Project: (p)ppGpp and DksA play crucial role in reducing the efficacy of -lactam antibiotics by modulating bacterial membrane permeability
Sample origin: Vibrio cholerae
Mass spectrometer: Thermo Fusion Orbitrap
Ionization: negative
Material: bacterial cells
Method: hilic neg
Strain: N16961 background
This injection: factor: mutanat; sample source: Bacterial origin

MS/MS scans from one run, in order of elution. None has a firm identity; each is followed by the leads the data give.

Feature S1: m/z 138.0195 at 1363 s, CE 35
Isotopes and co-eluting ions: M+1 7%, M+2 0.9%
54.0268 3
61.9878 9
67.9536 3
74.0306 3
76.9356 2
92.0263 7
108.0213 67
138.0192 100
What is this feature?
Ion formula C6H4NO3-; adduct and structure open.

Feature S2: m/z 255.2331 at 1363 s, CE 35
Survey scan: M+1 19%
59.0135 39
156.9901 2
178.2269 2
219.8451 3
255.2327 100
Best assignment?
Tentatively Palmitic acid, CCCCCCCCCCCCCCCC(=O)O or a related isomer (C16H32O2, [M-H]-).
Structure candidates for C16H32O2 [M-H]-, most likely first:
  27% Palmitic acid, CCCCCCCCCCCCCCCC(=O)O
  73% other
Assigned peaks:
  59.0135 C2H3O2-
  255.2327 C16H31O2- (precursor)

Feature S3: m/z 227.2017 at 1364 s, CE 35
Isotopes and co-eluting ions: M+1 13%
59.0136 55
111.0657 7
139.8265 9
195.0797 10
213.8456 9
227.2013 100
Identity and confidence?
Likely formula C14H28O2 ([M-H]-, ion C14H27O2-).
Structure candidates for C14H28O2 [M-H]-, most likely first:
  22% Dodecyl acetate, CCCCCCCCCCCCOC(C)=O
  78% other
Assigned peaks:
  59.0136 C2H3O2-
  227.2013 C14H27O2- (precursor)

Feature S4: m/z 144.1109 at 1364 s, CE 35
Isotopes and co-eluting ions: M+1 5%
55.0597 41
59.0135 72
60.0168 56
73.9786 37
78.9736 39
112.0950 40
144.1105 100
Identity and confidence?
Best ion formula, uncertain: C8H15O2-. What was isolated is the M+1 isotope of that ion.

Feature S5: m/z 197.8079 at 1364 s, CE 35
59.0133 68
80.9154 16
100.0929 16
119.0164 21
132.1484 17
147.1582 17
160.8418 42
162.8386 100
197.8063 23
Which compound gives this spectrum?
Likely inorganic or metal-containing ion.

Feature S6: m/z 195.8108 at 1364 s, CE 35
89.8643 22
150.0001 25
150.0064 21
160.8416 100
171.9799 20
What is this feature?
Likely inorganic or metal-containing ion.

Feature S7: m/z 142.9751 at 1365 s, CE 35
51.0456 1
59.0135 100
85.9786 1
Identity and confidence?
Best ion formula, uncertain: C2H4ClO5-. This ion alone may not settle the call. The spectrum may be mixed.

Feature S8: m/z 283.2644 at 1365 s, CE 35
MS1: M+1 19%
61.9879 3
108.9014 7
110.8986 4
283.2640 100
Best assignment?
Best ion formula, uncertain: C18H35O2-.

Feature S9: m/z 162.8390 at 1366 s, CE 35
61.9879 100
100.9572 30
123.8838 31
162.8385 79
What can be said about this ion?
Likely inorganic or metal-containing ion. A better scan would help confirm this.

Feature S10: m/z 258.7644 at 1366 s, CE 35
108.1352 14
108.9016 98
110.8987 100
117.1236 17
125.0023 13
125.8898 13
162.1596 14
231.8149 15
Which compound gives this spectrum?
Likely inorganic or metal-containing ion.

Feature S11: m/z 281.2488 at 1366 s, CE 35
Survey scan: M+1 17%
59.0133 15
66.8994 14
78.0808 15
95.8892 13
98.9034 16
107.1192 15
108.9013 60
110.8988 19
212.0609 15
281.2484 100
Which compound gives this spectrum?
Best ion formula, uncertain: C18H33O2-. A better scan would help confirm this. Some main peaks are unassigned, so the spectrum may be mixed.

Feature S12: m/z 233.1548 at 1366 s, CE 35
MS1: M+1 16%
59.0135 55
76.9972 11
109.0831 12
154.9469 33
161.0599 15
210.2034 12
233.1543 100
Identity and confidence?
Likely formula C15H22O2 ([M-H]-, ion C15H21O2-).
Assigned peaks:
  59.0135 C2H3O2-
  161.0599 C10H9O2- (loss of C5H12)
  233.1543 C15H21O2- (precursor)

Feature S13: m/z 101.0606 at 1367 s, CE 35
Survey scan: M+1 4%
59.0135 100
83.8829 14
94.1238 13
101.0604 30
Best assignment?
Best ion formula, uncertain: C5H9O2-.
Assigned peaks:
  59.0135 C2H3O2- (loss of C3H6)
  101.0604 C5H9O2- (precursor)

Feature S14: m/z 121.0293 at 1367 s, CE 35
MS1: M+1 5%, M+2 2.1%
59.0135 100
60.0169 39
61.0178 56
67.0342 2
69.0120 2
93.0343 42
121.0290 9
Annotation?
Likely formula C7H6O2 ([M-H]-, ion C7H5O2-).

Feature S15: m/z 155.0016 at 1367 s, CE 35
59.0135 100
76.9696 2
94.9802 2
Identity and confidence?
Best ion formula, uncertain: C3H7O5S-. The call may need more than this one scan.
Structure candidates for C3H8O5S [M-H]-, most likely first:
  39% LLQ, O=S(=O)(O)CC(O)CO
  61% other
Assigned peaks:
  59.0135 C2H3O2- (loss of CH4O3S)

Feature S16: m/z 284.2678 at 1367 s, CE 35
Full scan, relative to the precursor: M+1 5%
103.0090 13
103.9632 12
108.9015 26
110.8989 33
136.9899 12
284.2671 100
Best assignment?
Best ion formula, uncertain: C18H35O2-. What was isolated is the M+1 isotope of that ion.

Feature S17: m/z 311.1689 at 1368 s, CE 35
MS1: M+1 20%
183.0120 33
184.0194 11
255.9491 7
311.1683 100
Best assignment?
Best ion formula, uncertain: C17H27O3S-.
Structure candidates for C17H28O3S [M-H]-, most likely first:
  26% 4-undecylbenzenesulfonic acid, CCCCCCCCCCCc1ccc(S(=O)(=O)O)cc1
  7% 4-undecan-3-ylbenzenesulfonic acid, CCCCCCCCC(CC)c1ccc(S(=O)(=O)O)cc1
  67% other
Assigned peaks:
  183.0120 C8H7O3S-
  184.0194 C8H8O3S-•
  311.1683 C17H27O3S- (precursor)

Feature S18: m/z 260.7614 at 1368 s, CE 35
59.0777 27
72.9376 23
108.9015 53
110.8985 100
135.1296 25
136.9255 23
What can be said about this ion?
Likely inorganic or metal-containing ion.

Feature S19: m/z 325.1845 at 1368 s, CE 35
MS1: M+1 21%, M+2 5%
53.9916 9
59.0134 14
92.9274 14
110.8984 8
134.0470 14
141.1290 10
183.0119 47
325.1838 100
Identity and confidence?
Best ion formula, uncertain: C18H29O3S-. Class: Benzene and substituted derivatives. A better scan would help confirm this.
Structure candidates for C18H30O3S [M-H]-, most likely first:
  17% 2-dodecylbenzenesulfonic acid, CCCCCCCCCCCCc1ccccc1S(=O)(=O)O
  4% 4-dodecan-3-ylbenzenesulfonic acid, CCCCCCCCCC(CC)c1ccc(S(=O)(=O)O)cc1
  4% Dodecylbenzenesulfonic acid, CCCCCCCCCCCCc1ccc(S(=O)(=O)O)cc1
  75% other
Assigned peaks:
  59.0134 C2H3O2-
  141.1290 C9H17O-
  183.0119 C8H7O3S-
  325.1838 C18H29O3S- (precursor)

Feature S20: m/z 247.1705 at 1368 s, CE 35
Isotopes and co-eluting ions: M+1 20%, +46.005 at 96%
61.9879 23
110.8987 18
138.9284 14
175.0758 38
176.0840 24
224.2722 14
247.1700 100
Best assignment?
Ion formula C16H23O2-; adduct and structure open. A better scan would help confirm this.

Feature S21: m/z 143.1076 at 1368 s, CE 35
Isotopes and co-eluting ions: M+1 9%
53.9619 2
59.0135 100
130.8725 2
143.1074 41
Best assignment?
Likely formula C8H16O2 ([M-H]-, ion C8H15O2-).
Structure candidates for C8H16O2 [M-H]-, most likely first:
  25% Hexyl acetate, CCCCCCOC(C)=O
  75% other
Assigned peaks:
  59.0135 C2H3O2- (loss of C6H12)
  143.1074 C8H15O2- (precursor)

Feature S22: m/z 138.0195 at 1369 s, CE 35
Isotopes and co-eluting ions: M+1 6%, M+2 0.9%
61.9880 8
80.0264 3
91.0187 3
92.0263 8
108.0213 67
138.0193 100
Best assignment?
Ion formula C6H4NO3-; adduct and structure open.
